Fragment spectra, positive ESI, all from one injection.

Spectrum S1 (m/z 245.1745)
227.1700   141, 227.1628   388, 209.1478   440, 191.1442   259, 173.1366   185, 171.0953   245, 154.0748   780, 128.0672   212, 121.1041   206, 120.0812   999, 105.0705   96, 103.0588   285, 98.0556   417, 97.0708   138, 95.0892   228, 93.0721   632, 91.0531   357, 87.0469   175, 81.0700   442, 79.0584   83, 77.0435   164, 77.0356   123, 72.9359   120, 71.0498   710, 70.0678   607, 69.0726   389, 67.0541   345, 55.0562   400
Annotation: Losses from the precursor: 3 H2O to 191.1442. Low-mass fragments fit 120.0812 C8H10N+, 81.0700 C6H9+, 71.0498 C4H7O+, 67.0541 C5H7+. Commonly read as 120.0812 (phenylalanine immonium), though other structures fit. Retention time: 16.7 min.

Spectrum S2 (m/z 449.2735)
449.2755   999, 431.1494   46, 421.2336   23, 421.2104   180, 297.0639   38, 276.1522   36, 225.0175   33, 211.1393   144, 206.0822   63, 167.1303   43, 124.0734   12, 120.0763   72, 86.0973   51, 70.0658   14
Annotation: Low-mass fragments fit 86.0973 C5H12N+, 70.0658 C4H8N+. Commonly read as 86.0973 (leucine or isoleucine immonium), though other structures fit. Retention time: 16.7 min.

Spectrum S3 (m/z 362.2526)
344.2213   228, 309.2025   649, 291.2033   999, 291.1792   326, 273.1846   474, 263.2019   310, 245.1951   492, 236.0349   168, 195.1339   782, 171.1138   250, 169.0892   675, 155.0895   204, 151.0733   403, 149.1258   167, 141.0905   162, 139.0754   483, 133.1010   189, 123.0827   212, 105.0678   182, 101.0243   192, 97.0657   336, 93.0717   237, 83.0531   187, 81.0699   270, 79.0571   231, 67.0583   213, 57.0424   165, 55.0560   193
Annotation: Low-mass fragments fit 133.1010 C10H13+, 101.0243 C4H5O3+, 97.0657 C6H9O+, 81.0699 C6H9+. Retention time: 16.7 min.

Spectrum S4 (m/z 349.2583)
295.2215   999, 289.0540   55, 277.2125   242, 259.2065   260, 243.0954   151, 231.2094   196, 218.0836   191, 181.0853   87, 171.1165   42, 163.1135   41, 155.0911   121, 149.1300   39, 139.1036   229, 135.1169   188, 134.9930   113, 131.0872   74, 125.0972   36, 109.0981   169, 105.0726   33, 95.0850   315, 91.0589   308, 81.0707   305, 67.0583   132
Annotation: Best ion formula, uncertain: C18H37O6+. This spectrum alone may not be enough to confirm it. Retention time: 16.8 min.

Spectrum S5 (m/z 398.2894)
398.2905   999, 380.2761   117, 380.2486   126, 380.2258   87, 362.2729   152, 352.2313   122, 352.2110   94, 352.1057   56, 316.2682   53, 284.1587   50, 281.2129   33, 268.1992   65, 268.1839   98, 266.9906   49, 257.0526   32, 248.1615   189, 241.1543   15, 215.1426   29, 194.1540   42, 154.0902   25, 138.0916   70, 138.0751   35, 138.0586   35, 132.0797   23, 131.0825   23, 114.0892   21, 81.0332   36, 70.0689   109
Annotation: Best ion formula, uncertain: C22H40NO5+. Retention time: 16.8 min.

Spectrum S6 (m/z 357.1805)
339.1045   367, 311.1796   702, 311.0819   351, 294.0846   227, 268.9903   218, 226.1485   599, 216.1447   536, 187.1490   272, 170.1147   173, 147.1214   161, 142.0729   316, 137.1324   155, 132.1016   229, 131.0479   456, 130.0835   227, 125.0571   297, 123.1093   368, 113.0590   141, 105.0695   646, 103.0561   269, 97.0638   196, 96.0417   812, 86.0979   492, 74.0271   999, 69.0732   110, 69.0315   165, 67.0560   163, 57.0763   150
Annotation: Low-mass fragments fit 137.1324 C10H17+, 105.0695 C8H9+. Retention time: 16.8 min.

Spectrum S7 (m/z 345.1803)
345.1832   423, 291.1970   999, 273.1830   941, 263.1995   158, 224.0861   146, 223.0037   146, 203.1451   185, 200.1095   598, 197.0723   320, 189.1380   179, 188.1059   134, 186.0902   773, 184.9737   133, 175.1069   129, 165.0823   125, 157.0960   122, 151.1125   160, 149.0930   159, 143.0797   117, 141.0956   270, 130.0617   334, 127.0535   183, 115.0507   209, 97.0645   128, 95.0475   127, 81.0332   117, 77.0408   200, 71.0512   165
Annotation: Low-mass fragments fit 151.1125 C10H15O+. Retention time: 16.8 min.

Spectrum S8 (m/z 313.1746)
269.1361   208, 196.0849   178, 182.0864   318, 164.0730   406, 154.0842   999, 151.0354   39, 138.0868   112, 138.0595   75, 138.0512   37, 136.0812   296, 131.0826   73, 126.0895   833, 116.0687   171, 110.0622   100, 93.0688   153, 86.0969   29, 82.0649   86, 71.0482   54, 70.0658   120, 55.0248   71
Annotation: Low-mass fragments fit 82.0649 C5H8N+, 70.0658 C4H8N+. Retention time: 16.7 min.

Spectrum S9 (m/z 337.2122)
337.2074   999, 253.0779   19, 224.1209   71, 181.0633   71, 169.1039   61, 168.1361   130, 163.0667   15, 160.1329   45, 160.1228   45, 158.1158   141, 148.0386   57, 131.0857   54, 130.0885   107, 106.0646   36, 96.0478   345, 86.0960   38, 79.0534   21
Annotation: Low-mass fragments fit 131.0857 C10H11+, 86.0960 C5H12N+. Retention time: 16.7 min.

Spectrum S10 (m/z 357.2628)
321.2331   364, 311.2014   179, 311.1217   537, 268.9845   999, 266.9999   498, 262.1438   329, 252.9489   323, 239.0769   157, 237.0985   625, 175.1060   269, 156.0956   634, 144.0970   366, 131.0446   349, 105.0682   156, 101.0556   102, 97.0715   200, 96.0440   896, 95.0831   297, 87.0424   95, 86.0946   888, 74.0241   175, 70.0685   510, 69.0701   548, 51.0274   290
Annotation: Low-mass fragments fit 74.0241 C2H4NO2+, 69.0701 C5H9+. Retention time: 16.8 min.

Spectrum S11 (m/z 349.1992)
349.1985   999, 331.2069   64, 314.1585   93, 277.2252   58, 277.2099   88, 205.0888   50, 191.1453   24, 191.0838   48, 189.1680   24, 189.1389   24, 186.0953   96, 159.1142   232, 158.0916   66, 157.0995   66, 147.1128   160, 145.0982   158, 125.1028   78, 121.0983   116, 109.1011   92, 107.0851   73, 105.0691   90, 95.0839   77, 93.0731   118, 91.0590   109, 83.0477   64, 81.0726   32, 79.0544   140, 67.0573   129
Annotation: Best ion formula, uncertain: C18H30NaO5+. This spectrum alone may not be enough to confirm it. Retention time: 16.7 min.

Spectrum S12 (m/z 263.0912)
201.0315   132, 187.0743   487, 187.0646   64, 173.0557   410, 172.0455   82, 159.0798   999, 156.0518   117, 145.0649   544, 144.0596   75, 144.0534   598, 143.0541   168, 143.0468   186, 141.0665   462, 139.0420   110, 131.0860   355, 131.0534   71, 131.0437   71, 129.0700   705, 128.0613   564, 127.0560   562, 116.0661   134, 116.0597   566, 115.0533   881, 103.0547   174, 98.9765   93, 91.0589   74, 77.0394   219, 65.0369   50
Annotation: Low-mass fragments fit 131.0860 C10H11+, 129.0700 C10H9+, 103.0547 C8H7+, 77.0394 C6H5+. Retention time: 16.8 min.

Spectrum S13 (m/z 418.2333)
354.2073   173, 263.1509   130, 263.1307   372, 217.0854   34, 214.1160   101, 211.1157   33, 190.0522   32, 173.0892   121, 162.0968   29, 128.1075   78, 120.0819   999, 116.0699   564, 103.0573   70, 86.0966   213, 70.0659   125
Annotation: Low-mass fragments fit 120.0819 C8H10N+, 116.0699 C5H10NO2+, 86.0966 C5H12N+, 70.0659 C4H8N+. Commonly read as 120.0819 (phenylalanine immonium), 86.0966 (leucine or isoleucine immonium), though other structures fit. Retention time: 16.7 min.

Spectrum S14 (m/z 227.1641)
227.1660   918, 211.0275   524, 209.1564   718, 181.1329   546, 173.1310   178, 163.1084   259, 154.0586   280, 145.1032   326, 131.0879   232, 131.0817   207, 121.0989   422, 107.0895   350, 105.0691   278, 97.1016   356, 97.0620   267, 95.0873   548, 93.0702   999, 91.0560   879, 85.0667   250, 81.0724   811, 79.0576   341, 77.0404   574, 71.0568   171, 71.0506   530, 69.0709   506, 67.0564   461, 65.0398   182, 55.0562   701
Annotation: Ion formula C13H23O3+; adduct and structure open. Much of the strong signal is not assigned to this ion. Retention time: 16.7 min.

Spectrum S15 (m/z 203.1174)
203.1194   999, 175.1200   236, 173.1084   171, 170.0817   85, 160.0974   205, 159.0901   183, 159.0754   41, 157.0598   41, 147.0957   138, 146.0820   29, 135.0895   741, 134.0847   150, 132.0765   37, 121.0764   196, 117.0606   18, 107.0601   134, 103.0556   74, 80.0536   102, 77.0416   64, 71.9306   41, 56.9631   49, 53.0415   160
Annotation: Best ion formula, uncertain: C12H15N2O+. This spectrum alone may not be enough to confirm it. Retention time: 16.8 min.

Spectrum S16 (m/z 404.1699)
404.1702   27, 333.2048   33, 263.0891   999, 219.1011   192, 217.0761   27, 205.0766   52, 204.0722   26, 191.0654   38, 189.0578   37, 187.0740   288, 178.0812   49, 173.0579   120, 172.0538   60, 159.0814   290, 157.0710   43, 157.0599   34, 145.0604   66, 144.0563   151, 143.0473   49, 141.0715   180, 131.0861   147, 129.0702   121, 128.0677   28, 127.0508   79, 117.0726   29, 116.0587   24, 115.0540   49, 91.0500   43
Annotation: Low-mass fragments fit 131.0861 C10H11+, 129.0702 C10H9+. Retention time: 16.8 min.

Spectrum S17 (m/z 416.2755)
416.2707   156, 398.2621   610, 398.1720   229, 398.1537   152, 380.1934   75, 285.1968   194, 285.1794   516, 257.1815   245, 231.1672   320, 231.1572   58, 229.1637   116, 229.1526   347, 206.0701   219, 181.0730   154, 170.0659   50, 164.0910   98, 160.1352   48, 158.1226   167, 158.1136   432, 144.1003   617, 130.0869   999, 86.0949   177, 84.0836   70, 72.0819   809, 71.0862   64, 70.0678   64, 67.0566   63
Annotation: Low-mass fragments fit 130.0869 C6H12NO2+, 72.0819 C4H10N+, 71.0862 C5H11+. Retention time: 16.7 min.

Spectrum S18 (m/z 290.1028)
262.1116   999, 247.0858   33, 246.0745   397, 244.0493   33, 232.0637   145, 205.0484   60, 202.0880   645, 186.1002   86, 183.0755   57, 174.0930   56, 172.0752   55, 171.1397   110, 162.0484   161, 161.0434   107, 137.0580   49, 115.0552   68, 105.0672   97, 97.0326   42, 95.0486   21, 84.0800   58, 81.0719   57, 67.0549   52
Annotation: Low-mass fragments fit 115.0552 C9H7+, 84.0800 C5H10N+, 67.0549 C5H7+. Retention time: 16.8 min.

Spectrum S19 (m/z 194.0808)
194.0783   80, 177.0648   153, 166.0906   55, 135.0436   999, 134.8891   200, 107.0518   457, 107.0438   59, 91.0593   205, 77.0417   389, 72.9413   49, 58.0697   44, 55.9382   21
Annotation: Best ion formula, uncertain: C10H12NO3+. This spectrum alone may not be enough to confirm it. Retention time: 16.8 min.

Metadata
Source given for the study: vinegar
MS platform: Agilent 5977B,  TripleTOF5600
Run details: material: commercial vinegar
Dataset: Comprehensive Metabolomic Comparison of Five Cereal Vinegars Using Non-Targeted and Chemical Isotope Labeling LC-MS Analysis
Tags: GC-MS, LC-MS
